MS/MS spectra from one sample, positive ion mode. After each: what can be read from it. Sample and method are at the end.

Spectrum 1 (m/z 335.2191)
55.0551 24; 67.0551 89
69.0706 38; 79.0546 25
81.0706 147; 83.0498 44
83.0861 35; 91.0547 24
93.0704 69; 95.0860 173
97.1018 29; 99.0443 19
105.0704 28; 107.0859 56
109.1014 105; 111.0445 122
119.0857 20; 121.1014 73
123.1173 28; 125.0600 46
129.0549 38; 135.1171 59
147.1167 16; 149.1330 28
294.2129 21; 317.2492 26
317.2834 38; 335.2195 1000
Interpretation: C18H32NaO4+; most likely C18H32O4 as [M+Na]+. No structure assigned. (p = 0.80). RT 395 s.
Assigned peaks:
55.0551 C4H7+
67.0551 C5H7+
69.0706 C5H9+
79.0546 C6H7+
81.0706 C6H9+
83.0498 C5H7O+
83.0861 C6H11+
91.0547 C7H7+
93.0704 C7H9+
95.0860 C7H11+
97.1018 C7H13+
99.0443 C5H7O2+
105.0704 C8H9+
107.0859 C8H11+
109.1014 C8H13+
111.0445 C6H7O2+
119.0857 C9H11+
121.1014 C9H13+
123.1173 C9H15+
125.0600 C7H9O2+
129.0549 C6H9O3+
135.1171 C10H15+
147.1167 C11H15+ loss of C7H17NaO4
149.1330 C11H17+ loss of C7H15NaO4
335.2195 C18H32NaO4+ (precursor)

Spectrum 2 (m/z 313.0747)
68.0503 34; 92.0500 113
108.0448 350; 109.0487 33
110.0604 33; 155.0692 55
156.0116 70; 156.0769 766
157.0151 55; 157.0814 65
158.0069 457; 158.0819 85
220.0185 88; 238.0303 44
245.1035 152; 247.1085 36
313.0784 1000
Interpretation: Small ions: 156.0769 C6H10N3O2+, 108.0448 C6H6NO+, 92.0500 C6H6N+. Candidate ion formulas, none certain: C9H14N4NaO7+, score 0.47. RT 223 s.

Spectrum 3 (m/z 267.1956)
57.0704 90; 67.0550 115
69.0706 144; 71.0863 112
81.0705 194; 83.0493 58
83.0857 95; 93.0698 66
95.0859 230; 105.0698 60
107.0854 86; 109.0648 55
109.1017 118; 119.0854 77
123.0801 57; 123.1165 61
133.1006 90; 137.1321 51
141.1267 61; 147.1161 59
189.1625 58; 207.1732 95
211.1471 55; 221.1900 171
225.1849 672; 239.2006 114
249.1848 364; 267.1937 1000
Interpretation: Precursor loses H2O to 249.1848, CO to 239.2006, C2H2O to 225.1849, CH2O2 to 221.1900. Small ions: 119.0854 C9H11+, 109.1017 C8H13+, 109.0648 C7H9O+, 107.0854 C8H11+, 105.0698 C8H9+, 95.0859 C7H11+, 93.0698 C7H9+, 83.0857 C6H11+, 83.0493 C5H7O+, 81.0705 C6H9+, 71.0863 C5H11+, 69.0706 C5H9+, 67.0550 C5H7+, 57.0704 C4H9+. RT 349 s.

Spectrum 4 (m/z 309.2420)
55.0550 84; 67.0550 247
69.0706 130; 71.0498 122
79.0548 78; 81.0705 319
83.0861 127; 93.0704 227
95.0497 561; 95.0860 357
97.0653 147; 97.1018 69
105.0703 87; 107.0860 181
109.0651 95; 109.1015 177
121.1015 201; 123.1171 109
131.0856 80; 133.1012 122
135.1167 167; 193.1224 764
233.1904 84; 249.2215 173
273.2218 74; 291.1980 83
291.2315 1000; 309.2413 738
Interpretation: Precursor loses H2O to 291.2315, C2H4O2 to 249.2215. Small ions: 133.1012 C10H13+, 123.1171 C9H15+, 121.1015 C9H13+, 109.1015 C8H13+, 109.0651 C7H9O+, 107.0860 C8H11+, 105.0703 C8H9+, 97.1018 C7H13+, 97.0653 C6H9O+, 95.0860 C7H11+, 95.0497 C6H7O+, 93.0704 C7H9+, 83.0861 C6H11+, 81.0705 C6H9+, 79.0548 C6H7+, 71.0498 C4H7O+, 69.0706 C5H9+, 67.0550 C5H7+. RT 372 s.

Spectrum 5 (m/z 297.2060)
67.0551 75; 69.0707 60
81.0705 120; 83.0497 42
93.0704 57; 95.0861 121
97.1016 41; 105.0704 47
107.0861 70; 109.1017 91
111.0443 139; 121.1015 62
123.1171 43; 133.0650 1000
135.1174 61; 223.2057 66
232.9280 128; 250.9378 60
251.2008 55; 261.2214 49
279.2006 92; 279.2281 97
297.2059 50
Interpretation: Candidate ion formulas, none certain: C17H29O4+, score 0.88. If right, neutral C17H28O4, [M+H]+. If C17H29O4+: peaks explained: 251.2008 C16H27O2+, 223.2057 C15H27O+, 135.1174 C10H15+, 133.0650 C9H9O+, 123.1171 C9H15+, 121.1015 C9H13+, 111.0443 C6H7O2+, 109.1017 C8H13+, 107.0861 C8H11+, 105.0704 C8H9+, 97.1016 C7H13+, 95.0861 C7H11+, 93.0704 C7H9+, 83.0497 C5H7O+, 81.0705 C6H9+, 69.0707 C5H9+, 67.0551 C5H7+. RT 322 s.

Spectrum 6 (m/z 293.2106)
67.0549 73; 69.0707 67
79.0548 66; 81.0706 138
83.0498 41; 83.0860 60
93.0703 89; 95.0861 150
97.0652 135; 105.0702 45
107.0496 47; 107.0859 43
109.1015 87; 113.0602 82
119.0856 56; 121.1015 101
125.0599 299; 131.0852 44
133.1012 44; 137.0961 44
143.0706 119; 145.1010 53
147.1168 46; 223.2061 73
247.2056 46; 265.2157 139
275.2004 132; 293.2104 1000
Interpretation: Precursor loses H2O to 275.2004, CO to 265.2157, CH2O2 to 247.2056. Small ions: 147.1168 C11H15+, 143.0706 C7H11O3+, 137.0961 C9H13O+, 133.1012 C10H13+, 125.0599 C7H9O2+, 121.1015 C9H13+, 119.0856 C9H11+, 113.0602 C6H9O2+, 109.1015 C8H13+, 107.0859 C8H11+, 107.0496 C7H7O+, 105.0702 C8H9+, 97.0652 C6H9O+, 95.0861 C7H11+, 93.0703 C7H9+, 83.0860 C6H11+, 83.0498 C5H7O+, 81.0706 C6H9+, 79.0548 C6H7+, 67.0549 C5H7+. RT 330 s.

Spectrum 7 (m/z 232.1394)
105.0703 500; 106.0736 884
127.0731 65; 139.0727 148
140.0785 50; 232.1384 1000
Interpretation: Best ion formula, uncertain: C11H15N6+. The selected precursor is its M+1 isotope peak. RT 170 s.

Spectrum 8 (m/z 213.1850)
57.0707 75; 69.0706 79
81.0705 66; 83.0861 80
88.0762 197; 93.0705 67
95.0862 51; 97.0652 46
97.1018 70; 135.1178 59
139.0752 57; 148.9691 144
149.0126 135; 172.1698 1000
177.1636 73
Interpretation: C13H25O2+; most likely C13H24O2 as [M+H]+. No structure assigned. Some main peaks are unassigned, so the spectrum may be mixed. RT 305 s.

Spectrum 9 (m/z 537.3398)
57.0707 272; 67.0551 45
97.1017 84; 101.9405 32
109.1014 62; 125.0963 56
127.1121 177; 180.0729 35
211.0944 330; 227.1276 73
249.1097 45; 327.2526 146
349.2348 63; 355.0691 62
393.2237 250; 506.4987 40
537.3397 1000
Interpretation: Best ion formula, uncertain: C28H50NaO8+. RT 496 s.
Assigned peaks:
57.0707 C4H9+
67.0551 C5H7+
97.1017 C7H13+
109.1014 C8H13+
125.0963 C8H13O+
127.1121 C8H15O+
211.0944 C9H16NaO4+
227.1276 C12H19O4+
249.1097 C12H18NaO4+
327.2526 C17H36NaO4+
537.3397 C28H50NaO8+ (precursor)

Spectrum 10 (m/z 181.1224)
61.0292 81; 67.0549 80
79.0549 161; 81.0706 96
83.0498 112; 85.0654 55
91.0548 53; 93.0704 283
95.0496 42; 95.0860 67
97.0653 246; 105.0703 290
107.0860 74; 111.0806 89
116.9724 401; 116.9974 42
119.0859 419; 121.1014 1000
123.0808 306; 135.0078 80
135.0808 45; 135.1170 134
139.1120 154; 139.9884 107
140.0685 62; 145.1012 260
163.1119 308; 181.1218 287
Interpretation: C11H17O2+; most likely C11H16O2 as [M+H]+. No structure assigned. (p = 0.84). RT 214 s.
Assigned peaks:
61.0292 C2H5O2+ loss of C9H12
67.0549 C5H7+ loss of C6H10O2
79.0549 C6H7+ loss of C5H10O2
81.0706 C6H9+ loss of C5H8O2
83.0498 C5H7O+ loss of C6H10O
85.0654 C5H9O+ loss of C6H8O
91.0548 C7H7+ loss of C4H10O2
93.0704 C7H9+ loss of C4H8O2
95.0496 C6H7O+ loss of C5H10O
95.0860 C7H11+ loss of C4H6O2
97.0653 C6H9O+ loss of C5H8O
105.0703 C8H9+ loss of C3H8O2
107.0860 C8H11+ loss of C3H6O2
111.0806 C7H11O+ loss of C4H6O
119.0859 C9H11+ loss of C2H6O2
121.1014 C9H13+ loss of C2H4O2
123.0808 C8H11O+ loss of C3H6O
135.0808 C9H11O+ loss of C2H6O
135.1170 C10H15+ loss of CH2O2
139.1120 C9H15O+ loss of C2H2O
145.1012 C11H13+ loss of 2 H2O
163.1119 C11H15O+ loss of H2O
181.1218 C11H17O2+ (precursor)

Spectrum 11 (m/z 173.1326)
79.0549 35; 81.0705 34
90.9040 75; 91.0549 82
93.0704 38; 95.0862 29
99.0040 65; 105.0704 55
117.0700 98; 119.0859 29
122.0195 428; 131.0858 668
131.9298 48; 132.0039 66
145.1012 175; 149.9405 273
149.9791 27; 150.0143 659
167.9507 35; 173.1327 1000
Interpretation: Ion formula C13H17+; adduct and structure open. RT 297 s.

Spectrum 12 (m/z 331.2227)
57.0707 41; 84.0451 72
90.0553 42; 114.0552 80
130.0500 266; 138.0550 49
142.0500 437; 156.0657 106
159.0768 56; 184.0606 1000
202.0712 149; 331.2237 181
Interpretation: C16H31N2O5+; most likely C16H30N2O5 as [M+H]+. No structure assigned. RT 241 s.

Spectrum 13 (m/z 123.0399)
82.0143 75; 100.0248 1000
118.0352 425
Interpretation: Reads as magnesium adduct ion (MgC4H7N2O+). (p = 0.90). RT 16 s.

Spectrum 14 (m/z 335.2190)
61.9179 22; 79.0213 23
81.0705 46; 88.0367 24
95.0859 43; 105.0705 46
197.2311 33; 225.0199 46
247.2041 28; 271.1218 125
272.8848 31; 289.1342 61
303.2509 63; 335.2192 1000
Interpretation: Ion formula C18H32NaO4+; adduct and structure open. Another ion of the same compound would help confirm this. RT 334 s.

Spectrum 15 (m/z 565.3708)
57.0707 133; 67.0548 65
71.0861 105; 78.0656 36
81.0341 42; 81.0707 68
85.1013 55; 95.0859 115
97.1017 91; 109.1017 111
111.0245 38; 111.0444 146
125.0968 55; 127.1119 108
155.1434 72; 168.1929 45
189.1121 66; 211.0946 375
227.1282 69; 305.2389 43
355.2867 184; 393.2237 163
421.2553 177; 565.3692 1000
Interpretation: Small ions: 155.1434 C10H19O+, 127.1119 C8H15O+, 125.0968 C8H13O+, 111.0444 C6H7O2+, 109.1017 C8H13+, 97.1017 C7H13+, 95.0859 C7H11+, 85.1013 C6H13+, 81.0707 C6H9+, 81.0341 C5H5O+, 71.0861 C5H11+, 67.0548 C5H7+. RT 523 s.

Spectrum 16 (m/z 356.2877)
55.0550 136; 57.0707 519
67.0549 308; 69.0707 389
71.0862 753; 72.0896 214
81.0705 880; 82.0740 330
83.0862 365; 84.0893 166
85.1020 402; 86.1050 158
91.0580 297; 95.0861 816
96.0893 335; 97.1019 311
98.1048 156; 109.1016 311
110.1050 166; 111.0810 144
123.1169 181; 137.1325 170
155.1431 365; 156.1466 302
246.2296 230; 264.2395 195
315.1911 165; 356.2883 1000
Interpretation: Small ions: 155.1431 C10H19O+, 137.1325 C10H17+, 123.1169 C9H15+, 111.0810 C7H11O+, 109.1016 C8H13+, 97.1019 C7H13+, 95.0861 C7H11+, 85.1020 C6H13+, 83.0862 C6H11+, 81.0705 C6H9+, 71.0862 C5H11+, 67.0549 C5H7+. RT 405 s.

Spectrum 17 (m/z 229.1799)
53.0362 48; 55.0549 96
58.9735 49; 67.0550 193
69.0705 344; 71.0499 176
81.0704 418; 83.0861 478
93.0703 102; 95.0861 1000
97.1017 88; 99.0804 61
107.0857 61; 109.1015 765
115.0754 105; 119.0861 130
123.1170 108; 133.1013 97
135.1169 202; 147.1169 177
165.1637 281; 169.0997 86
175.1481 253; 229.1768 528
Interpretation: Precursor loses 3 H2O to 175.1481, CH2O2 + H2O to 165.1637. Candidate ion formulas, none certain: C13H25O3+, score 0.82. If C13H25O3+: assigned ions: 175.1481 C13H19+, 165.1637 C12H21+, 147.1169 C11H15+, 135.1169 C10H15+, 133.1013 C10H13+, 123.1170 C9H15+, 119.0861 C9H11+, 115.0754 C6H11O2+, 109.1015 C8H13+, 107.0857 C8H11+, 99.0804 C6H11O+, 97.1017 C7H13+, 95.0861 C7H11+, 93.0703 C7H9+, 83.0861 C6H11+, 81.0704 C6H9+, 71.0499 C4H7O+, 69.0705 C5H9+, 67.0550 C5H7+, 55.0549 C4H7+. RT 309 s.

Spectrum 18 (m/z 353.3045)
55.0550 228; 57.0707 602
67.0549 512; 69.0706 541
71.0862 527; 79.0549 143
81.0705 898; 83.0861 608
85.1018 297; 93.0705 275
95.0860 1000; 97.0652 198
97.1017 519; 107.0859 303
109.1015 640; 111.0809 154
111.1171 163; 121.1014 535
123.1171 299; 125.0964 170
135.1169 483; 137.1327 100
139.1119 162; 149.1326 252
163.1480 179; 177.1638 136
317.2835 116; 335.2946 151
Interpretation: Likely the lipid MG 19:1 (C22H42O4, [M+H-H2O]+). (p = 0.85). RT 472 s.
Assigned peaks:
55.0550 C4H7+
57.0707 C4H9+
67.0549 C5H7+
69.0706 C5H9+
71.0862 C5H11+
79.0549 C6H7+
81.0705 C6H9+
83.0861 C6H11+
85.1018 C6H13+
93.0705 C7H9+
95.0860 C7H11+
97.0652 C6H9O+
97.1017 C7H13+
107.0859 C8H11+
109.1015 C8H13+
111.0809 C7H11O+
111.1171 C8H15+
121.1014 C9H13+
123.1171 C9H15+
125.0964 C8H13O+
135.1169 C10H15+
137.1327 C10H17+
139.1119 C9H15O+
149.1326 C11H17+
163.1480 C12H19+ loss of C10H22O3
177.1638 C13H21+ loss of C9H20O3
335.2946 C22H39O2+ loss of H2O

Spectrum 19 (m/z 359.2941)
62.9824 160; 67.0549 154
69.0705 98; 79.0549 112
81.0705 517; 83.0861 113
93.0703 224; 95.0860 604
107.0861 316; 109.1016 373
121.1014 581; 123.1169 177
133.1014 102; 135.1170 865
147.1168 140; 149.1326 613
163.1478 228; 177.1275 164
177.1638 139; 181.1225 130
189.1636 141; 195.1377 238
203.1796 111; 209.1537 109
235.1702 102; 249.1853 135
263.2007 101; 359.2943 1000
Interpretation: [M+H-H2O]+ of C24H40O3; best candidate, uncertain: Lithocholic acid, CC(CCC(=O)O)C1CCC2C3CCC4CC(O)CCC4(C)C3CCC12C. (p = 0.61). RT 405 s.
Possible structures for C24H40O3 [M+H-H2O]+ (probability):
Lithocholic acid, CC(CCC(=O)O)C1CCC2C3CCC4CC(O)CCC4(C)C3CCC12C: 0.61
CC(CCC(=O)O)C1CCC2C3CCC4CCCC(O)C4(C)C3CCC12C: 0.04
7alpha-Hydroxy-5beta-cholan-24-oic Acid, CC(CCC(=O)O)C1CCC2C3C(O)CC4CCCCC4(C)C3CCC12C: 0.03
none of these: 0.32
Assigned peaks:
67.0549 C5H7+
69.0705 C5H9+
79.0549 C6H7+
81.0705 C6H9+
83.0861 C6H11+
93.0703 C7H9+
95.0860 C7H11+
107.0861 C8H11+
109.1016 C8H13+
121.1014 C9H13+
123.1169 C9H15+
133.1014 C10H13+
135.1170 C10H15+
147.1168 C11H15+
149.1326 C11H17+
163.1478 C12H19+ loss of C12H20O2
177.1275 C12H17O+ loss of C12H22O
177.1638 C13H21+ loss of C11H18O2
181.1225 C11H17O2+ loss of C13H22
189.1636 C14H21+ loss of C10H18O2
195.1377 C12H19O2+ loss of C12H20
203.1796 C15H23+ loss of C9H16O2
209.1537 C13H21O2+ loss of C11H18
235.1702 C15H23O2+ loss of C9H16
249.1853 C16H25O2+ loss of C8H14
263.2007 C17H27O2+ loss of C7H12
359.2943 C24H39O2+ (precursor)

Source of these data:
Species: Homo sapiens
Acquired on: Q Exactive
Study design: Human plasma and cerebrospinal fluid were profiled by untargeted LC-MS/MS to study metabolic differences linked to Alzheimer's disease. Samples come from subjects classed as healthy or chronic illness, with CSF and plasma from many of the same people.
Sample: clinical group: healthy; method: C18 reverse phase, positive mode, Q Exactive; material: cerebrospinal fluid; extract: methanol-water (4:1)
Dataset: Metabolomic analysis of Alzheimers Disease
